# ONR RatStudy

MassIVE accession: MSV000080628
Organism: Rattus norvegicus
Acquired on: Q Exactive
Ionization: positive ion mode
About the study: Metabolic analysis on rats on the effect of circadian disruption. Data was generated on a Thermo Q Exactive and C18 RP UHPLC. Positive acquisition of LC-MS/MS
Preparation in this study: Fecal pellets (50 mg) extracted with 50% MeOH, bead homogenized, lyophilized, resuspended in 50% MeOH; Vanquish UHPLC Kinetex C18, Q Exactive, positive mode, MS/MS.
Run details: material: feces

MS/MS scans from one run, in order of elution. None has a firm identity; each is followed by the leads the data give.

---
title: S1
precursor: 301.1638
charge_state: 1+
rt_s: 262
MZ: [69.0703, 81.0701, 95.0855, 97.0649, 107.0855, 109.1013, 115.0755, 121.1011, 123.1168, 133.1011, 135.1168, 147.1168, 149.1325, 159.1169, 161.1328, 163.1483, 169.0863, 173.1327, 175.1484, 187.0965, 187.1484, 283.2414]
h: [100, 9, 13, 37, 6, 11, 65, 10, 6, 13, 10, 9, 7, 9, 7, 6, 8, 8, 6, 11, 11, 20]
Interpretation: Tentative composition C15H25O6+. This spectrum alone may not be enough to confirm it. Confidence 0.55.
Peaks: 69.0703 = C5H9+ | 81.0701 = C6H9+ | 95.0855 = C7H11+ | 97.0649 = C6H9O+ | 107.0855 = C8H11+ | 109.1013 = C8H13+ | 115.0755 = C6H11O2+ | 121.1011 = C9H13+ | 123.1168 = C9H15+ | 133.1011 = C10H13+ | 135.1168 = C10H15+ | 147.1168 = C11H15+ | 149.1325 = C11H17+ | 159.1169 = C12H15+ | 161.1328 = C12H17+ | 163.1483 = C12H19+ | 169.0863 = C9H13O3+ | 173.1327 = C13H17+ | 175.1484 = C13H19+ | 187.0965 = C9H15O4+ | 187.1484 = C14H19+

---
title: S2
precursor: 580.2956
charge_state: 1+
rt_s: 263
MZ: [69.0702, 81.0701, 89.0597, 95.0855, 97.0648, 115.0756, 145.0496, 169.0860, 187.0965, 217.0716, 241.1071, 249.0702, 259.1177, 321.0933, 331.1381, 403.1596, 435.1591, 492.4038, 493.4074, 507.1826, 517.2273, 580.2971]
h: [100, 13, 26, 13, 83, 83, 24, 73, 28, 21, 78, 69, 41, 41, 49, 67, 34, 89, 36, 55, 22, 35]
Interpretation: Fragments with one fitting formula: 95.0855 C7H11+, 89.0597 C4H9O2+, 81.0701 C6H9+, 69.0702 C5H9+. Possible markers: 89.0597 (polyethylene glycol unit). No confident formula. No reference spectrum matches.

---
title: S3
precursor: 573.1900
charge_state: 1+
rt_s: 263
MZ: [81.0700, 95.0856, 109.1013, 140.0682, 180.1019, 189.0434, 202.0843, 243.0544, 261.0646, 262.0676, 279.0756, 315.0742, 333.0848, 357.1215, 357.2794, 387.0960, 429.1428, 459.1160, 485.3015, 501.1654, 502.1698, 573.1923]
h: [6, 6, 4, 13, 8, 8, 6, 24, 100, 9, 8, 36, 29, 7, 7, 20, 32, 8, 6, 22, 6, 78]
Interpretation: Fragments with one fitting formula: 95.0856 C7H11+, 81.0700 C6H9+. No confident formula. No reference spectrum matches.

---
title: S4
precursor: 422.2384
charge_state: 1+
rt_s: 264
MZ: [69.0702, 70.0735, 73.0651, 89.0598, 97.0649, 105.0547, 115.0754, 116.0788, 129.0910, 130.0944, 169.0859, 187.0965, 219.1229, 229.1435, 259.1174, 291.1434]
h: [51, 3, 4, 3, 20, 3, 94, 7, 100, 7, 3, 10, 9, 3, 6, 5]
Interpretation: Likely formula C19H32O9 ([M+NH4]+, ion C19H36NO9+). Confidence 0.81.
Peaks: 69.0702 = C5H9+ | 97.0649 = C6H9O+ | 115.0754 = C6H11O2+ | 129.0910 = C7H13O2+ | 187.0965 = C9H15O4+ | 219.1229 = C10H19O5+ | 259.1174 = C12H19O6+ | 291.1434 = C13H23O7+

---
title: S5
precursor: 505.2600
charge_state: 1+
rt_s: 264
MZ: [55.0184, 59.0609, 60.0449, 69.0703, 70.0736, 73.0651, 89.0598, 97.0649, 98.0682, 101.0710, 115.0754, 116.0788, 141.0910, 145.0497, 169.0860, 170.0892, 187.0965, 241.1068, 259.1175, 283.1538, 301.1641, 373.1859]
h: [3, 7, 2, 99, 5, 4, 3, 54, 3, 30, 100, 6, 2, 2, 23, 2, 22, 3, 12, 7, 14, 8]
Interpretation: Fragments with one fitting formula: 101.0710 C4H9N2O+, 69.0703 C5H9+, 59.0609 C2H7N2+. No confident formula. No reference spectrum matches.

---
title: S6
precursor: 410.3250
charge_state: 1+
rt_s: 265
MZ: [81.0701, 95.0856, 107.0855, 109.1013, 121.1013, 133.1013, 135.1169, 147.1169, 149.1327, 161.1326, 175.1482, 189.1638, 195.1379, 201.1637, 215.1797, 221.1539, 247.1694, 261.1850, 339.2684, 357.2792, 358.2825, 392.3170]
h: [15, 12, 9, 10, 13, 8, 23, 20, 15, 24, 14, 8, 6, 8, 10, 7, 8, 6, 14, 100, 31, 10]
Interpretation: [M+NH4]+ of C24H40O4; probably Deoxycholic acid, CC(CCC(=O)O)C1CCC2C3CCC4CC(O)CCC4(C)C3CC(O)C12C or a near isomer. Likely class: Steroids and steroid derivatives. Confidence 0.84.
Candidates for C24H40O4 [M+NH4]+, with the chance of each: 0.41 Deoxycholic acid, CC(CCC(=O)O)C1CCC2C3CCC4CC(O)CCC4(C)C3CC(O)C12C | 0.08 Hyodeoxycholic acid, CC(CCC(=O)O)C1CCC2C3CC(O)C4CC(O)CCC4(C)C3CCC12C | 0.08 ChenoDeoxyCholic acid, CC(CCC(=O)O)C1CCC2C3C(O)CC4CC(O)CCC4(C)C3CCC12C | 0.04 CC(CCC(=O)O)C1CCC2C3CCC4CC(O)CCC4(C)C3C(O)CC12C | 0.04 11beta,12beta-Dihydroxy-5beta-cholan-24-oic Acid, CC(CCC(=O)O)C1CCC2C3CCC4CCCCC4(C)C3C(O)C(O)C12C | 0.35 not listed
Peaks: 81.0701 = C6H9+ | 95.0856 = C7H11+ | 107.0855 = C8H11+ | 109.1013 = C8H13+ | 121.1013 = C9H13+ | 133.1013 = C10H13+ | 135.1169 = C10H15+ | 147.1169 = C11H15+ | 149.1327 = C11H17+ | 161.1326 = C12H17+ | 175.1482 = C13H19+ | 189.1638 = C14H21+ | 195.1379 = C12H19O2+ | 201.1637 = C15H21+ | 215.1797 = C16H23+ | 221.1539 = C14H21O2+ | 339.2684 = C24H35O+ | 357.2792 = C24H37O2+ | 392.3170 = C24H42NO3+

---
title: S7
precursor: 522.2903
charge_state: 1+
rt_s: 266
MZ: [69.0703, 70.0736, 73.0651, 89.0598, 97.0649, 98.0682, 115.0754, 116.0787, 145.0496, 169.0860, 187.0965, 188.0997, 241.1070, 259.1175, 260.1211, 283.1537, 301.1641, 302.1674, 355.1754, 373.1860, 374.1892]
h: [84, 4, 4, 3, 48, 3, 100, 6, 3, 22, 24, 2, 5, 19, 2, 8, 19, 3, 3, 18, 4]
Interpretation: Ranked ion formulas (unconfirmed): C24H44NO11+ 0.50. Top candidate: [M+NH4]+ of C24H40O11. Under C24H44NO11+: assigned ions: 373.1860 C18H29O8+, 301.1641 C15H25O6+, 283.1537 C15H23O5+, 259.1175 C12H19O6+, 241.1070 C12H17O5+, 187.0965 C9H15O4+, 169.0860 C9H13O3+, 115.0754 C6H11O2+, 97.0649 C6H9O+, 69.0703 C5H9+. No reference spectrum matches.

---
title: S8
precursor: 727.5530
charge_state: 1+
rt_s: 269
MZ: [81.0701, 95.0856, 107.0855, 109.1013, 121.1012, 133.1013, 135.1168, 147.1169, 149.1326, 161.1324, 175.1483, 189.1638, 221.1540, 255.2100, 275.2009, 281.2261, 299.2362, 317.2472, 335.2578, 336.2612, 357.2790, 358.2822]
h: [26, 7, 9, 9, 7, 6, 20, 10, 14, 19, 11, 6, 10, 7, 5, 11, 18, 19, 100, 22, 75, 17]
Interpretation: Fragments with one fitting formula: 161.1324 C12H17+, 149.1326 C11H17+, 147.1169 C11H15+, 135.1168 C10H15+, 133.1013 C10H13+, 121.1012 C9H13+, 109.1013 C8H13+, 107.0855 C8H11+, 95.0856 C7H11+, 81.0701 C6H9+. No confident formula. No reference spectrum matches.

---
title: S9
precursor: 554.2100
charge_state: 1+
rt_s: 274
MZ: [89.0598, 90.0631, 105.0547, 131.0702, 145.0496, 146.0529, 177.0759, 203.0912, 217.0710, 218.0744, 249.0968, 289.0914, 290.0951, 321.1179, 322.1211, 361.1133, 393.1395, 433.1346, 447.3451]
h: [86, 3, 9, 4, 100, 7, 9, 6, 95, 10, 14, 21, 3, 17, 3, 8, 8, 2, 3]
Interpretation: Fragments with one fitting formula: 105.0547 C4H9O3+, 89.0598 C4H9O2+. Possible markers: 89.0598 (polyethylene glycol unit). No confident formula. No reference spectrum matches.

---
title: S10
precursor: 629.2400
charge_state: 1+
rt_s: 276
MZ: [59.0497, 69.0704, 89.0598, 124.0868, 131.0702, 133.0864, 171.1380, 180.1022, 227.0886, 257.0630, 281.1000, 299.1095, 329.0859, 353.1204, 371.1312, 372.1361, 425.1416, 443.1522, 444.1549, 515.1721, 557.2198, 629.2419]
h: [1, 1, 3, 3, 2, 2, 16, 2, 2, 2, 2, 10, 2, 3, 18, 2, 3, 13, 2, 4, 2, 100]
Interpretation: Likely formula C27H42O15 ([M+Na]+, ion C27H42NaO15+). Likely class: Carboxylic acids and derivatives. This ion alone may not settle the call. Confidence 0.89.
Peaks: 59.0497 = C3H7O+ | 69.0704 = C5H9+ | 89.0598 = C4H9O2+ | 131.0702 = C6H11O3+ | 133.0864 = C6H13O3+ | 171.1380 = C10H19O2+ | 227.0886 = C9H16NaO5+ | 257.0630 = C9H14NaO7+ | 281.1000 = C12H18NaO6+ | 299.1095 = C12H20NaO7+ | 353.1204 = C15H22NaO8+ | 371.1312 = C15H24NaO9+ | 425.1416 = C18H26NaO10+ | 443.1522 = C18H28NaO11+ | 515.1721 = C21H32NaO13+ | 629.2419 = C27H42NaO15+ precursor

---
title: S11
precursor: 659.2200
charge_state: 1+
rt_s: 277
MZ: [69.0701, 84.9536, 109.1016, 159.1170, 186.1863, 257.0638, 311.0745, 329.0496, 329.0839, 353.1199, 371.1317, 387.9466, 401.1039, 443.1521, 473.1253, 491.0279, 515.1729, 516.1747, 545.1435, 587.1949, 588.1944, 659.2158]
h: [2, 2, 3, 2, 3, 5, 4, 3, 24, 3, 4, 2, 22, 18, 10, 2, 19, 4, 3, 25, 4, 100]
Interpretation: Likely formula C27H40O17 ([M+Na]+, ion C27H40NaO17+). This ion alone may not settle the call. Confidence 0.80.
Peaks: 69.0701 = C5H9+ | 109.1016 = C8H13+ | 159.1170 = C12H15+ | 257.0638 = C9H14NaO7+ | 329.0839 = C12H18NaO9+ | 353.1199 = C15H22NaO8+ | 401.1039 = C15H22NaO11+ | 443.1521 = C18H28NaO11+ | 473.1253 = C18H26NaO13+ | 491.0279 = C15H16NaO17+ | 515.1729 = C21H32NaO13+ | 659.2158 = C27H40NaO17+ precursor

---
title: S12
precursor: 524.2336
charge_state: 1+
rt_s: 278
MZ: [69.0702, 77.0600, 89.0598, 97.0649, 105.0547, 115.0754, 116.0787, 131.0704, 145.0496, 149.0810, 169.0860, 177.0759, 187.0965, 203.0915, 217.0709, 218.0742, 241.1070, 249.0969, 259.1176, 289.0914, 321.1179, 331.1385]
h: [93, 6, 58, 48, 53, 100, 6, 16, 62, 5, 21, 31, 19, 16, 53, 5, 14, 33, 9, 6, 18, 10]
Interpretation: Likely formula C22H34O13 ([M+NH4]+, ion C22H38NO13+). Likely class: Carboxylic acids and derivatives. Confidence 0.84.
Peaks: 69.0702 = C5H9+ | 77.0600 = C3H9O2+ | 89.0598 = C4H9O2+ | 97.0649 = C6H9O+ | 105.0547 = C4H9O3+ | 115.0754 = C6H11O2+ | 131.0704 = C6H11O3+ | 145.0496 = C6H9O4+ | 149.0810 = C6H13O4+ | 169.0860 = C9H13O3+ | 177.0759 = C7H13O5+ | 187.0965 = C9H15O4+ | 203.0915 = C9H15O5+ | 217.0709 = C9H13O6+ | 241.1070 = C12H17O5+ | 249.0969 = C10H17O7+ | 259.1176 = C12H19O6+ | 289.0914 = C12H17O8+ | 321.1179 = C13H21O9+ | 331.1385 = C15H23O8+

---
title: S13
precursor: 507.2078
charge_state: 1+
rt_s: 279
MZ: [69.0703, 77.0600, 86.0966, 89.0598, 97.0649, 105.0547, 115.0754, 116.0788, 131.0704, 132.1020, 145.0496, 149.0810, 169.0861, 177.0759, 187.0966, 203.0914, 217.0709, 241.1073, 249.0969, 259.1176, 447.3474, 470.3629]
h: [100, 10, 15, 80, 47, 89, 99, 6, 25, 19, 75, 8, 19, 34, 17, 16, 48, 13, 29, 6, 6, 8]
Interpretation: Fragments with one fitting formula: 105.0547 C4H9O3+, 89.0598 C4H9O2+, 86.0966 C5H12N+, 77.0600 C3H9O2+, 69.0703 C5H9+. Possible markers: 89.0598 (polyethylene glycol unit). No confident formula. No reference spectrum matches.

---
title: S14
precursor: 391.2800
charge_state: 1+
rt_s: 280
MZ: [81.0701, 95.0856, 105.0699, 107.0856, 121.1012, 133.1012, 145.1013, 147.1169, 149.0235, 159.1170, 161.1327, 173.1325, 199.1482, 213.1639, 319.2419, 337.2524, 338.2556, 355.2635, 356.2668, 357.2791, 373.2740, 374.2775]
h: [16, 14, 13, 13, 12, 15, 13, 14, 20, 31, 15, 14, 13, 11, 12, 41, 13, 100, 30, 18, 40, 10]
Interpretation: Fragments with one fitting formula: 173.1325 C13H17+, 161.1327 C12H17+, 159.1170 C12H15+, 147.1169 C11H15+, 145.1013 C11H13+, 133.1012 C10H13+, 121.1012 C9H13+, 107.0856 C8H11+, 105.0699 C8H9+, 95.0856 C7H11+, 81.0701 C6H9+. No confident formula. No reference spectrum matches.

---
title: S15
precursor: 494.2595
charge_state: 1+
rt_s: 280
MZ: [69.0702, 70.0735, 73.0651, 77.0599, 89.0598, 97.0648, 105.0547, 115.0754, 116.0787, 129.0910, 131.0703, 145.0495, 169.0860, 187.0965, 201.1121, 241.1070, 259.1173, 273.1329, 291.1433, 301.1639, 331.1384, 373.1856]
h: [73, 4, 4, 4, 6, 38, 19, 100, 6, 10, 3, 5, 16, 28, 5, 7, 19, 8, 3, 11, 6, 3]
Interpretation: Fragments with one fitting formula: 105.0547 C4H9O3+, 89.0598 C4H9O2+, 69.0702 C5H9+. Ranked ion formulas (unconfirmed): C22H40NO11+ 0.41. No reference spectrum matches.

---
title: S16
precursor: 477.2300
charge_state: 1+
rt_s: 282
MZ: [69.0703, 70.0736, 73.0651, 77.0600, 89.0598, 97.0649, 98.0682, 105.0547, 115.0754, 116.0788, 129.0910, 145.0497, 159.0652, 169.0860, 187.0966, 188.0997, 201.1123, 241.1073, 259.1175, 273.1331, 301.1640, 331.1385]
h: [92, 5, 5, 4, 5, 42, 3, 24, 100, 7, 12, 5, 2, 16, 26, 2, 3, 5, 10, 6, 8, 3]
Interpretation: Fragments with one fitting formula: 105.0547 C4H9O3+, 89.0598 C4H9O2+, 69.0703 C5H9+. Ranked ion formulas (unconfirmed): C26H37O6S+ 0.25; C20H38NaO11+ 0.10. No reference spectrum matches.

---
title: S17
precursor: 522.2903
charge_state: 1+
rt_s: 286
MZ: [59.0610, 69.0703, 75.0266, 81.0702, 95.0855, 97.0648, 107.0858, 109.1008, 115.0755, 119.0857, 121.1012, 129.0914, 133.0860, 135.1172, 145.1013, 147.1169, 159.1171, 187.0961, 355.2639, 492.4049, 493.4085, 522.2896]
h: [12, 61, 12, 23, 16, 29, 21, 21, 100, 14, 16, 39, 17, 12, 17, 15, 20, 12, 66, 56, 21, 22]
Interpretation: Fragments with one fitting formula: 159.1171 C12H15+, 147.1169 C11H15+, 145.1013 C11H13+, 135.1172 C10H15+, 129.0914 C7H13O2+, 121.1012 C9H13+, 119.0857 C9H11+, 109.1008 C8H13+, 107.0858 C8H11+, 95.0855 C7H11+, 81.0702 C6H9+, 69.0703 C5H9+, 59.0610 C2H7N2+. Ranked ion formulas (unconfirmed): C28H44NO6S+ 0.09. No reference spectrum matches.

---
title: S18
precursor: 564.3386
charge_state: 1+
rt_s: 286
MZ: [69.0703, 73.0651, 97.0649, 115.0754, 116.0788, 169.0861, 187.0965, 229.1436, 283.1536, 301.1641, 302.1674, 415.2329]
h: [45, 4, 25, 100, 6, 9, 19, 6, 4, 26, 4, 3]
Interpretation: Tentative composition C27H50NO11+. Confidence 0.85.
Peaks: 69.0703 = C5H9+ | 97.0649 = C6H9O+ | 115.0754 = C6H11O2+ | 169.0861 = C9H13O3+ | 187.0965 = C9H15O4+ | 229.1436 = C12H21O4+ | 283.1536 = C15H23O5+ | 301.1641 = C15H25O6+

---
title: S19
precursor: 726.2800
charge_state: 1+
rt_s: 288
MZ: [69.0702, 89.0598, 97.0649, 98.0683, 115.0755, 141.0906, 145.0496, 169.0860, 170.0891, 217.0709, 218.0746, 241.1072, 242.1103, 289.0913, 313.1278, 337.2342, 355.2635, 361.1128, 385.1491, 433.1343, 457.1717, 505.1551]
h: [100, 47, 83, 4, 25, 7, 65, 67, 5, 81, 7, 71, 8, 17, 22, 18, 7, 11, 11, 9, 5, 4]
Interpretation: Fragments with one fitting formula: 89.0598 C4H9O2+, 69.0702 C5H9+. Possible markers: 89.0598 (polyethylene glycol unit). No confident formula. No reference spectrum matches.

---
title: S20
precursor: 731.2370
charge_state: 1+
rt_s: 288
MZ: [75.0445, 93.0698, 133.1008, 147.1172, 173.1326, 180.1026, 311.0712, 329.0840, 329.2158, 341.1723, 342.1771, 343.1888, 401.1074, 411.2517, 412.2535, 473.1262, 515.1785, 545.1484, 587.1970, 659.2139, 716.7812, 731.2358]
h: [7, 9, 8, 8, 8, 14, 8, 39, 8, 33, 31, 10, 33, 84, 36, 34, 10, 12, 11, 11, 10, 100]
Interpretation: Fragments with one fitting formula: 173.1326 C13H17+, 147.1172 C11H15+, 133.1008 C10H13+, 93.0698 C7H9+, 75.0445 C3H7O2+. No confident formula. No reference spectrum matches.

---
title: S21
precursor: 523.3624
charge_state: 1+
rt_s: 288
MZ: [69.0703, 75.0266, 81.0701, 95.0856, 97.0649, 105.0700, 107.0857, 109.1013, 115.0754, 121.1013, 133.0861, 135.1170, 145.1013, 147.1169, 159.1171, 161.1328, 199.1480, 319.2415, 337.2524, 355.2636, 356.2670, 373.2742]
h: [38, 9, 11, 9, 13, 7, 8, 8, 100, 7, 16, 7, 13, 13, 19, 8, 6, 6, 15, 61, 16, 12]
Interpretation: Tentative composition C30H51O7+. Confidence 0.57.
Peaks: 69.0703 = C5H9+ | 81.0701 = C6H9+ | 95.0856 = C7H11+ | 97.0649 = C6H9O+ | 105.0700 = C8H9+ | 107.0857 = C8H11+ | 109.1013 = C8H13+ | 115.0754 = C6H11O2+ | 121.1013 = C9H13+ | 135.1170 = C10H15+ | 145.1013 = C11H13+ | 147.1169 = C11H15+ | 159.1171 = C12H15+ | 161.1328 = C12H17+ | 199.1480 = C15H19+ | 373.2742 = C24H37O3+

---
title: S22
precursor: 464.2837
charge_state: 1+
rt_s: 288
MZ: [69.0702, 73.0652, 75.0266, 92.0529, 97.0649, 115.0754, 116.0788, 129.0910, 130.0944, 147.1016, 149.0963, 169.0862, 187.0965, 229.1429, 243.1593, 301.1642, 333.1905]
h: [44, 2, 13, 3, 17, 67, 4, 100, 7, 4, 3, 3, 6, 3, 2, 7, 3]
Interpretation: Ranked ion formulas (unconfirmed): C26H42NO4S+ 0.51; C22H42NO9+ 0.08. Under C26H42NO4S+: assigned ions: 301.1642 C19H25OS+, 187.0965 C9H15O4+, 147.1016 C7H15O3+, 129.0910 C7H13O2+, 115.0754 C6H11O2+, 97.0649 C6H9O+, 75.0266 C3H7S+, 69.0702 C5H9+. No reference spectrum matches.
